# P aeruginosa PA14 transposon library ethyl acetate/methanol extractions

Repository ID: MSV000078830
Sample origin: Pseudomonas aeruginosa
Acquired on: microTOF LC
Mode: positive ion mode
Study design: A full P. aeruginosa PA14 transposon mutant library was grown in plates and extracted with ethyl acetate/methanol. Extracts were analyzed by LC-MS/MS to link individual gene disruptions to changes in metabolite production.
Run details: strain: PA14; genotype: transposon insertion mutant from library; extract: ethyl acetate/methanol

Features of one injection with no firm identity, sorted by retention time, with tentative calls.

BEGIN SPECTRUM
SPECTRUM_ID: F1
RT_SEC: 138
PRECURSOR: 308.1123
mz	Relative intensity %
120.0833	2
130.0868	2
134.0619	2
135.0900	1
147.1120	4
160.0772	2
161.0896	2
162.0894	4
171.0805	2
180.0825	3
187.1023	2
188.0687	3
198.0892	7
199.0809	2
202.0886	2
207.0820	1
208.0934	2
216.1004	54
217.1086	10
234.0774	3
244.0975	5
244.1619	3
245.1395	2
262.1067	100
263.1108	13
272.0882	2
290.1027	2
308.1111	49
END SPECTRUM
Ion formula probably C15H18NO6+.
Fragment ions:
216.1004 = C13H14NO2+ (loss of C2H4O4)
244.0975 = C14H14NO3+ (loss of CH2O2 + H2O)
262.1067 = C14H16NO4+ (loss of CH2O2)
308.1111 = C15H18NO6+ precursor

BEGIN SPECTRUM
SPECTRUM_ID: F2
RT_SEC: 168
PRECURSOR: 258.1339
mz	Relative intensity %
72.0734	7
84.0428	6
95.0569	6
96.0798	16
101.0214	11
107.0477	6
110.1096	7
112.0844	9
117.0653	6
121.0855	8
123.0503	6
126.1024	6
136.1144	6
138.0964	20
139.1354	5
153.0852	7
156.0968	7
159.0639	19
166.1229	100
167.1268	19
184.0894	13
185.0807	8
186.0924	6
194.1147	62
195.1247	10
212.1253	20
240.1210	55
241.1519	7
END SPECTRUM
Ion formula probably C12H20NO5+.
Fragment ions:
84.0428 = C4H6NO+
96.0798 = C6H10N+
101.0214 = C4H5O3+
107.0477 = C7H7O+
121.0855 = C5H13O3+
159.0639 = C7H11O4+ (loss of C5H9NO)
166.1229 = C10H16NO+ (loss of C2H4O4)
185.0807 = C9H13O4+ (loss of C3H7NO)
186.0924 = C12H12NO+ (loss of H8O4)
240.1210 = C12H18NO4+ (loss of H2O)

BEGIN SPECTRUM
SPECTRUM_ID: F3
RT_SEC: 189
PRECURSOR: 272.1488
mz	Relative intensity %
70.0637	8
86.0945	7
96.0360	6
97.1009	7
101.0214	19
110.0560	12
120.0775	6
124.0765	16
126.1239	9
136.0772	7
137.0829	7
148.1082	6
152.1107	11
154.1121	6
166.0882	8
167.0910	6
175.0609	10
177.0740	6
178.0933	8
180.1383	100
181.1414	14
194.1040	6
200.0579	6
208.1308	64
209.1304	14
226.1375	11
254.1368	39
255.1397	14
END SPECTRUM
Ion C13H22NO5+, likely [M+H]+ of C13H21NO5; structure open. This scan alone may not settle the call.
Fragment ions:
70.0637 = C4H8N+
97.1009 = C7H13+
124.0765 = C7H10NO+
136.0772 = C8H10NO+
166.0882 = C9H12NO2+
167.0910 = C6H15O5+
175.0609 = C7H11O5+ (loss of C6H11N)
177.0740 = C7H13O5+ (loss of C6H9N)
180.1383 = C11H18NO+ (loss of C2H4O4)
194.1040 = C7H16NO5+ (loss of C6H6)
254.1368 = C13H20NO4+ (loss of H2O)

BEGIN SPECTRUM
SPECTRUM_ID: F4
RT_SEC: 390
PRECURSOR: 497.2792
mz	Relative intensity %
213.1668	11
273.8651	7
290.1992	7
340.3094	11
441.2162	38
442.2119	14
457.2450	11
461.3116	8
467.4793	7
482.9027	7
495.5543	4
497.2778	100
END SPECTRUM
Ion formula C28H43NaO4P+; adduct and structure open. Another ion of the same compound would help confirm this.

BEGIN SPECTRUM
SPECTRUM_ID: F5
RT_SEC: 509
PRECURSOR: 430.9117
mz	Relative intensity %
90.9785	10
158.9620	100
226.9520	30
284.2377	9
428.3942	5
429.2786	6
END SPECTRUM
Probably not a sample metabolite as such: salt cluster ion, C6H6O12Na7+.
